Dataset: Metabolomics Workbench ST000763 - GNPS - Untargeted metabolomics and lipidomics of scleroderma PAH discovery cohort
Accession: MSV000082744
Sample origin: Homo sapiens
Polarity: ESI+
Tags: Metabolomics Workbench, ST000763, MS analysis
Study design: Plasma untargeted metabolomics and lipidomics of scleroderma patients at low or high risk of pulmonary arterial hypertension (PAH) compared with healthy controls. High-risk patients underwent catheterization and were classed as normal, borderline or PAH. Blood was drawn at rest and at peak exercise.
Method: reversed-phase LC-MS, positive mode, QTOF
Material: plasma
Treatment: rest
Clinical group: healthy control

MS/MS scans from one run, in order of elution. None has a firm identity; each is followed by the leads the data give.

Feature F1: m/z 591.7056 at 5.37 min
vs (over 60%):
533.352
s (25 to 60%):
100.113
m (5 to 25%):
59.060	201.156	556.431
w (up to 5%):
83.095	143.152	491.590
Small ions: 100.113 C6H14N+, 59.060 C2H7N2+.

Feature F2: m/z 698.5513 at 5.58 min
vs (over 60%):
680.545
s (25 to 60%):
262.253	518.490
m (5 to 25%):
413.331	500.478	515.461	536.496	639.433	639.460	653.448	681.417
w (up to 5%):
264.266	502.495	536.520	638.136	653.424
Tentatively the lipid HexCer 34:2;O2 (C40H75NO8, [M+H]+).
Peak assignments: 680.545: C40H74NO7+; 536.520: C38H66N+; 518.490: C34H64NO2+; 502.495: C34H64NO+; 262.253: C18H32N+

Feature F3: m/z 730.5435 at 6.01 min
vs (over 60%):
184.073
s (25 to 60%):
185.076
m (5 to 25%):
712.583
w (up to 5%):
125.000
Tentative composition C40H77NO8P+.
Peak assignments: 184.073: C5H15NO4P+

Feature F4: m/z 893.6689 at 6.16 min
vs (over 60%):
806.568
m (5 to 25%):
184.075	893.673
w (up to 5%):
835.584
Likely formula C51H90NO8P ([M+NH4]+, ion C51H94N2O8P+).
Peak assignments: 893.673: C51H94N2O8P+ (precursor); 806.568: C46H81NO8P+

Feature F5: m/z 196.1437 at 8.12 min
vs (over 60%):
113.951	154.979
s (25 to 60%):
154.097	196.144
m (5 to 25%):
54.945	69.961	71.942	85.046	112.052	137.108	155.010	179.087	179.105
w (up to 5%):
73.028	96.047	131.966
Tentative composition C10H18N3O+. This ion alone may not settle the call. Much of the strong signal is not assigned to this ion.

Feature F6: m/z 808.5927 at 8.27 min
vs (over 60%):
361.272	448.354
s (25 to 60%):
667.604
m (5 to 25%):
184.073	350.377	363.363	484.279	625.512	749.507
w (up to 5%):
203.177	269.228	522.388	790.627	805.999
Likely the lipid PC 38:5 (C46H82NO8P, [M+H]+).
Peak assignments: 749.507: C43H74O8P+; 667.604: C45H79O3+; 448.354: C24H51NO4P+; 363.363: C25H47O+; 361.272: C23H37O3+; 350.377: C24H48N+; 184.073: C5H15NO4P+

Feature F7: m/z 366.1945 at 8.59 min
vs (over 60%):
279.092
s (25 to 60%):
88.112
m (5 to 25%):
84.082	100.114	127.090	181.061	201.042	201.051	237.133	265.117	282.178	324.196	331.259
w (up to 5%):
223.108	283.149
Small ions: 100.114 C6H14N+, 88.112 C5H14N+.

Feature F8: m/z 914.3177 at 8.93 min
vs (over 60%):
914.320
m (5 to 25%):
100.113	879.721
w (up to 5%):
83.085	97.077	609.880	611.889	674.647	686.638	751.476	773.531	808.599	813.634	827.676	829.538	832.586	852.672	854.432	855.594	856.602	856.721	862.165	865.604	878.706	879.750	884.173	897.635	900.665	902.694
Small ions: 100.113 C6H14N+, 97.077 C5H9N2+, 83.085 C6H11+.

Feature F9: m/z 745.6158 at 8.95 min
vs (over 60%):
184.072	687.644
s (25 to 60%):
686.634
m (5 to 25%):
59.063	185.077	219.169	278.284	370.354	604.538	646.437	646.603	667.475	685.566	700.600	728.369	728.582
Tentative composition C42H86N2O6P+. This scan alone may not settle the call.

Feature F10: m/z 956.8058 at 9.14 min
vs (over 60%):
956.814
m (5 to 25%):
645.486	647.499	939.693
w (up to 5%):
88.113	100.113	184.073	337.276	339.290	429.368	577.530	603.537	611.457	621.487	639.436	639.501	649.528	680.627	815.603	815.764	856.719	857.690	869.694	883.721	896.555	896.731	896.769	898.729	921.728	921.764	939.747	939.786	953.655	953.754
Small ions: 100.113 C6H14N+, 88.113 C5H14N+.

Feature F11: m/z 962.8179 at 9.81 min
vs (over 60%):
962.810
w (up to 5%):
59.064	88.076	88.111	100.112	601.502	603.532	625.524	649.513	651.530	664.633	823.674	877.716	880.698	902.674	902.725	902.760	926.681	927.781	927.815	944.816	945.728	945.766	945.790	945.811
Tentative composition C62H108NO6+. Likely class: Glycerolipids.
Peak assignments: 962.810: C62H108NO6+ (precursor); 945.790: C62H105O6+; 927.781: C62H103O5+; 902.760: C59H100NO5+; 651.530: C43H71O4+; 625.524: C41H69O4+; 603.532: C39H71O4+; 601.502: C42H65O2+

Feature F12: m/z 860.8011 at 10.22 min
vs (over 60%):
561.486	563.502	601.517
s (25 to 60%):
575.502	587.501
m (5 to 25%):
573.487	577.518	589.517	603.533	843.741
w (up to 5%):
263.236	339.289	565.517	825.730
Tentative composition C55H106NO5+.
Peak assignments: 603.533: C39H71O4+; 589.517: C38H69O4+; 577.518: C37H69O4+; 575.502: C37H67O4+; 565.517: C36H69O4+; 563.502: C36H67O4+; 561.486: C36H65O4+; 339.289: C21H39O3+; 263.236: C18H31O+

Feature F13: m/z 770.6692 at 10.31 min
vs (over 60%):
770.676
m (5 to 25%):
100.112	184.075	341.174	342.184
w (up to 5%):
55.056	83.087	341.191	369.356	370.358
Small ions: 100.112 C6H14N+, 83.087 C6H11+.

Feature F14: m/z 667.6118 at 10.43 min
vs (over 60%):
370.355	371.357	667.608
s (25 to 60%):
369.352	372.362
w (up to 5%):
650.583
Candidate ion formulas, none certain: C44H79N2O2+ (score 0.74, explains 83%). If C44H79N2O2+: main product ions: 650.583 C44H76NO2+, 369.352 C27H45+.

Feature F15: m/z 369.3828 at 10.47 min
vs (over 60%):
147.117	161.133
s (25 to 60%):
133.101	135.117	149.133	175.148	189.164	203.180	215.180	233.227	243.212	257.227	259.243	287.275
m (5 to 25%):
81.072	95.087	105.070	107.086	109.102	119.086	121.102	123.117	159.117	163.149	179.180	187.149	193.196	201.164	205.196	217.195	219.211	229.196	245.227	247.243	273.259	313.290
Small ions: 163.149 C12H19+, 161.133 C12H17+, 159.117 C12H15+, 149.133 C11H17+, 147.117 C11H15+, 135.117 C10H15+, 133.101 C10H13+, 123.117 C9H15+, 121.102 C9H13+, 119.086 C9H11+, 109.102 C8H13+, 107.086 C8H11+, 105.070 C8H9+, 95.087 C7H11+. Candidate ion formulas, none certain: C23H49N2O+ (score 0.13, explains 58%).

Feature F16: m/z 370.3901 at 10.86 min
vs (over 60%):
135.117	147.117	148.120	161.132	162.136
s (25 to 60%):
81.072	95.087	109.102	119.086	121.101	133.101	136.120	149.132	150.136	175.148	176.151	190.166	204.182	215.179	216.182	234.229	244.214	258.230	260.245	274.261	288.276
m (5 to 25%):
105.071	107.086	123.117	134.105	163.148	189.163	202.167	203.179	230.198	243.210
Small ions: 149.132 C11H17+, 147.117 C11H15+, 135.117 C10H15+, 133.101 C10H13+, 123.117 C9H15+, 121.101 C9H13+, 119.086 C9H11+, 109.102 C8H13+, 107.086 C8H11+, 105.071 C8H9+, 95.087 C7H11+.
